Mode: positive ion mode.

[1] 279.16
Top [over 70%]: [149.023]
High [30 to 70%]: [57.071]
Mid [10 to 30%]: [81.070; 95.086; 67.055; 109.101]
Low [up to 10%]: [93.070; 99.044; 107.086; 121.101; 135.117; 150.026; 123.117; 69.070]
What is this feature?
Fragments with one fitting formula: 109.101 C8H13+, 107.086 C8H11+, 99.044 C5H7O2+, 95.086 C7H11+, 93.070 C7H9+, 81.070 C6H9+, 67.055 C5H7+. No confident formula. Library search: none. RT 6.0 min.

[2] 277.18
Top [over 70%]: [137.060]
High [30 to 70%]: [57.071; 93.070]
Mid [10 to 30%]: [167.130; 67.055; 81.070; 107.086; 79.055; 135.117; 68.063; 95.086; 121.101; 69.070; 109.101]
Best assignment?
Fragments with one fitting formula: 109.101 C8H13+, 107.086 C8H11+, 95.086 C7H11+, 93.070 C7H9+, 81.070 C6H9+, 79.055 C6H7+, 69.070 C5H9+, 67.055 C5H7+. No confident formula. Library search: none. RT 6.1 min.

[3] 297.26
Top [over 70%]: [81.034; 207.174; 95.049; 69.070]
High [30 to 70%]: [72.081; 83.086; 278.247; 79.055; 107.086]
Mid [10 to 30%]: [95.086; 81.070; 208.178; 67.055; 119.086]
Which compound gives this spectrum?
Fragments with one fitting formula: 95.086 C7H11+, 95.049 C6H7O+, 83.086 C6H11+, 81.070 C6H9+, 81.034 C5H5O+, 79.055 C6H7+, 72.081 C4H10N+, 69.070 C5H9+, 67.055 C5H7+. No confident formula. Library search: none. RT 6.1 min.

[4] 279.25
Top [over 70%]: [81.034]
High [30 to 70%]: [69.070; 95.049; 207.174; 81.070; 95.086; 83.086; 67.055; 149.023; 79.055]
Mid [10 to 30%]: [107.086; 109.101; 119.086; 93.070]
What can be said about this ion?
Fragments with one fitting formula: 79.055 C6H7+, 69.070 C5H9+, 67.055 C5H7+. No confident formula. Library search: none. RT 6.1 min.

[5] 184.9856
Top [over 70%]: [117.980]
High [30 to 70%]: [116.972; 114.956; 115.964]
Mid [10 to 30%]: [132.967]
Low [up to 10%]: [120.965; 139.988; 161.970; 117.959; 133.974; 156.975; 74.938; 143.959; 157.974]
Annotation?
Likely inorganic or metal-containing ion. RT 6.1 min.

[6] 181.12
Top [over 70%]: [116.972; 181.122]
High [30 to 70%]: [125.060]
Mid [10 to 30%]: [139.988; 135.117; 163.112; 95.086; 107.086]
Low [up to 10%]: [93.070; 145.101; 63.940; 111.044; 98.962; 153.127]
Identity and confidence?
Fragments with one fitting formula: 107.086 C8H11+. No confident formula. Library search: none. RT 6.1 min.

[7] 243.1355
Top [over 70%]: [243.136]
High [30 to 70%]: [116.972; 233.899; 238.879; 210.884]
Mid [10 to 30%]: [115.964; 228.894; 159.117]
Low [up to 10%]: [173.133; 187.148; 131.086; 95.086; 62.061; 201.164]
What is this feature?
Fragments with one fitting formula: 173.133 C13H17+, 159.117 C12H15+, 131.086 C10H11+, 95.086 C7H11+. No confident formula. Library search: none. RT 6.1 min.

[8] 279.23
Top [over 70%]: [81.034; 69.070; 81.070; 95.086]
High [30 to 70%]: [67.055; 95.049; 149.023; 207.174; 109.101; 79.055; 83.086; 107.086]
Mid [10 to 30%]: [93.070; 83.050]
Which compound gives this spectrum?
Fragments with one fitting formula: 83.086 C6H11+, 79.055 C6H7+, 69.070 C5H9+, 67.055 C5H7+. No confident formula. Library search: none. RT 6.1 min.

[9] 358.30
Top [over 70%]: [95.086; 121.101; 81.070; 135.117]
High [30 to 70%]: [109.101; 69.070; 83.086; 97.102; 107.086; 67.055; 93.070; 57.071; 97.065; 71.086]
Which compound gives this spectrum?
Fragments with one fitting formula: 109.101 C8H13+, 107.086 C8H11+, 97.102 C7H13+, 97.065 C6H9O+, 95.086 C7H11+, 93.070 C7H9+, 83.086 C6H11+, 81.070 C6H9+, 71.086 C5H11+, 69.070 C5H9+, 67.055 C5H7+. No confident formula. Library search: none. RT 6.2 min.

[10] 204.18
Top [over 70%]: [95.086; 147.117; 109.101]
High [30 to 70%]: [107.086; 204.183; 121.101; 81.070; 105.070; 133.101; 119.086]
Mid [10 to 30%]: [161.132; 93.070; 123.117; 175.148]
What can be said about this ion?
No confident formula. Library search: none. RT 6.2 min.

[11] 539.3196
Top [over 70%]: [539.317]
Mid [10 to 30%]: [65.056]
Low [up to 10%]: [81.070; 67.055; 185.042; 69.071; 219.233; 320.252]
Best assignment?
Fragments with one fitting formula: 81.070 C6H9+, 67.055 C5H7+. No confident formula. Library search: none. RT 6.2 min.

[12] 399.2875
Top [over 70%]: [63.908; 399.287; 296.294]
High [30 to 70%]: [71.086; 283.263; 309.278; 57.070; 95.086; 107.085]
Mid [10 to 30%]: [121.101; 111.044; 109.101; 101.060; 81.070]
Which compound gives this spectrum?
Fragments with one fitting formula: 111.044 C6H7O2+, 109.101 C8H13+, 107.085 C8H11+, 101.060 C5H9O2+, 95.086 C7H11+, 81.070 C6H9+, 71.086 C5H11+, 57.070 C4H9+. No confident formula. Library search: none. RT 6.2 min.

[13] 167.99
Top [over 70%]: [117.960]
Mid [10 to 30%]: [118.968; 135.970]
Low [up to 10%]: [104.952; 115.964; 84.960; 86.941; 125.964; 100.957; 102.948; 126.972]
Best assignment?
Likely inorganic or metal-containing ion. RT 6.2 min.

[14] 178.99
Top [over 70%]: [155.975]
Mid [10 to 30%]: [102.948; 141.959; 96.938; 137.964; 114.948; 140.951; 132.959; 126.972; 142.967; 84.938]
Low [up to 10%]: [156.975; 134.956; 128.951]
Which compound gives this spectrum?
Likely inorganic or metal-containing ion. RT 6.2 min.

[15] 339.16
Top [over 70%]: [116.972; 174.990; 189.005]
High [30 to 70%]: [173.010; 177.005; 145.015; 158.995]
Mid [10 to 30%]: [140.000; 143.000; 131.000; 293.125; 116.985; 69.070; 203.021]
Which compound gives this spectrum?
Fragments with one fitting formula: 69.070 C5H9+. No confident formula. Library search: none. RT 6.2 min.

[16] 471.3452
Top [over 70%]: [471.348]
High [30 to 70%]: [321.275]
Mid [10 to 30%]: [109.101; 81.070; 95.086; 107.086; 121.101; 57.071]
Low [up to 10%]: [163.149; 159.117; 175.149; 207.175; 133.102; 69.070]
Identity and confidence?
Fragments with one fitting formula: 159.117 C12H15+, 109.101 C8H13+, 107.086 C8H11+, 95.086 C7H11+, 81.070 C6H9+, 69.070 C5H9+. No confident formula. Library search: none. RT 6.3 min.

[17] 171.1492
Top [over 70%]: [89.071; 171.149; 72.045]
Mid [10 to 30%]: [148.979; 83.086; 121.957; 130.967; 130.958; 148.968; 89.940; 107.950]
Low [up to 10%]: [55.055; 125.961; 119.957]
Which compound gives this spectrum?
Fragments with one fitting formula: 89.071 C3H9N2O+, 83.086 C6H11+, 72.045 C3H6NO+, 55.055 C4H7+. No confident formula. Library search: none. RT 6.3 min.

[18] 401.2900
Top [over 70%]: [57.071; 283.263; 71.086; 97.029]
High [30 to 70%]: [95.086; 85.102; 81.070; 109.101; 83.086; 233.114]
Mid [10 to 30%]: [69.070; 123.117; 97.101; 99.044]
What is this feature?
Fragments with one fitting formula: 123.117 C9H15+, 109.101 C8H13+, 99.044 C5H7O2+, 97.101 C7H13+, 97.029 C5H5O2+, 95.086 C7H11+, 85.102 C6H13+, 83.086 C6H11+, 81.070 C6H9+, 71.086 C5H11+, 69.070 C5H9+. No confident formula. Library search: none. RT 6.3 min.

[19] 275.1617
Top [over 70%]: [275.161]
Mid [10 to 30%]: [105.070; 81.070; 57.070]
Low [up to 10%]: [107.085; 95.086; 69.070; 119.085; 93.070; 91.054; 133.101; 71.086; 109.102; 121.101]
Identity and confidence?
Fragments with one fitting formula: 119.085 C9H11+, 109.102 C8H13+, 107.085 C8H11+, 105.070 C8H9+, 95.086 C7H11+, 93.070 C7H9+, 91.054 C7H7+, 81.070 C6H9+, 71.086 C5H11+, 69.070 C5H9+, 57.070 C4H9+. Commonly read as 91.054 (benzyl or tropylium), though other structures fit. No confident formula. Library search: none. RT 6.3 min.

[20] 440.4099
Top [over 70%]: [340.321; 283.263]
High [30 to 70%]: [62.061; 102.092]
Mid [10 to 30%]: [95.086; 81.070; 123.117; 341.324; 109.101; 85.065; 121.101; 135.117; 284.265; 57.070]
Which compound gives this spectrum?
Fragments with one fitting formula: 123.117 C9H15+, 109.101 C8H13+, 102.092 C5H12NO+, 95.086 C7H11+, 85.065 C5H9O+, 81.070 C6H9+. No confident formula. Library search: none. RT 6.3 min.

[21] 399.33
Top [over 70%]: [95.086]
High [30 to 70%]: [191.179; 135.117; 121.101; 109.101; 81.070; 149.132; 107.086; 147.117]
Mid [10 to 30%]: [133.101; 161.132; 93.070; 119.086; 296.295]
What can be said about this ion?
Fragments with one fitting formula: 161.132 C12H17+, 149.132 C11H17+, 147.117 C11H15+, 119.086 C9H11+, 109.101 C8H13+, 107.086 C8H11+, 95.086 C7H11+, 93.070 C7H9+, 81.070 C6H9+. No confident formula. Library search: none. RT 6.3 min.

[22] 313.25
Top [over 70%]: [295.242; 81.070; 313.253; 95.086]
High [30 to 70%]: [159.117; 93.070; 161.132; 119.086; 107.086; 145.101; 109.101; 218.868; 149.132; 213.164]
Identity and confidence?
Fragments with one fitting formula: 161.132 C12H17+, 149.132 C11H17+, 119.086 C9H11+, 109.101 C8H13+, 107.086 C8H11+, 95.086 C7H11+, 93.070 C7H9+, 81.070 C6H9+. No confident formula. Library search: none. RT 6.3 min.

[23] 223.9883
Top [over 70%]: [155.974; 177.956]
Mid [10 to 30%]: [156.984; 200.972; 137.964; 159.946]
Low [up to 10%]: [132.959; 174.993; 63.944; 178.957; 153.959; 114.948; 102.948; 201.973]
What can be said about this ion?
Likely inorganic or metal-containing ion. RT 6.3 min.

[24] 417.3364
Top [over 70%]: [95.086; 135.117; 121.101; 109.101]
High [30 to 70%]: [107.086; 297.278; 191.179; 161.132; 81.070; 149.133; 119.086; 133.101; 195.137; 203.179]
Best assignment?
Fragments with one fitting formula: 149.133 C11H17+, 119.086 C9H11+, 109.101 C8H13+, 107.086 C8H11+, 95.086 C7H11+, 81.070 C6H9+. No confident formula. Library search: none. RT 6.3 min.

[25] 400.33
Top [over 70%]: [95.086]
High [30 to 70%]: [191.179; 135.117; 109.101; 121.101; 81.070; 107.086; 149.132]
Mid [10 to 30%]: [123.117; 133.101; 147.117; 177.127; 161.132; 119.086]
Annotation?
Ion formula probably C27H43O2+. What was isolated is the M+1 isotope of that ion. RT 6.3 min.

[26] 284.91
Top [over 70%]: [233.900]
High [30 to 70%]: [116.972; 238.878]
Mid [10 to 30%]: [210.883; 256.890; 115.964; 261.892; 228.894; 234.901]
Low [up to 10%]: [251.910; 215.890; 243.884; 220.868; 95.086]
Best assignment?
Likely inorganic or metal-containing ion. RT 6.3 min.

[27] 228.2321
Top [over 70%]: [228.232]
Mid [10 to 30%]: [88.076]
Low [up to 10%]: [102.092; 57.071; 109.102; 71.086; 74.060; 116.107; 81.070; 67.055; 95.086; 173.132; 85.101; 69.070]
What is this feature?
Fragments with one fitting formula: 116.107 C6H14NO+, 102.092 C5H12NO+, 88.076 C4H10NO+, 85.101 C6H13+, 74.060 C3H8NO+, 71.086 C5H11+, 69.070 C5H9+. No confident formula. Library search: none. RT 6.3 min.

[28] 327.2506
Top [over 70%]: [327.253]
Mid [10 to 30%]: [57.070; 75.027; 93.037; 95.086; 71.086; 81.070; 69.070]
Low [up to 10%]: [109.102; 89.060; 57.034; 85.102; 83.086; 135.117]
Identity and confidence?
Fragments with one fitting formula: 109.102 C8H13+, 95.086 C7H11+, 89.060 C4H9O2+, 85.102 C6H13+, 83.086 C6H11+, 81.070 C6H9+, 71.086 C5H11+, 69.070 C5H9+. Commonly read as 89.060 (polyethylene glycol unit), though other structures fit. No confident formula. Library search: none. RT 6.4 min.

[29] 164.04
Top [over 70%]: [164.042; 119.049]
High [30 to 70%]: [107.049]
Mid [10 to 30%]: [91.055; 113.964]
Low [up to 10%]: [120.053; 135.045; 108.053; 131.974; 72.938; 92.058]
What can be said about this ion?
Fragments with one fitting formula: 91.055 C7H7+. Commonly read as 91.055 (benzyl or tropylium), though other structures fit. No confident formula. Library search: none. RT 6.4 min.

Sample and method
Source: Euphorbiaceae
Instrument: Q-Exactive Plus
Preparation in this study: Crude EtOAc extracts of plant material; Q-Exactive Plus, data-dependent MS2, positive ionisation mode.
Material: plant crude extract
Setting: New Caledonia
Extract: ethyl acetate
Method: Q-Exactive Plus, ddMS2, positive mode
Project: New Caledonian Euphorbiaceae part1
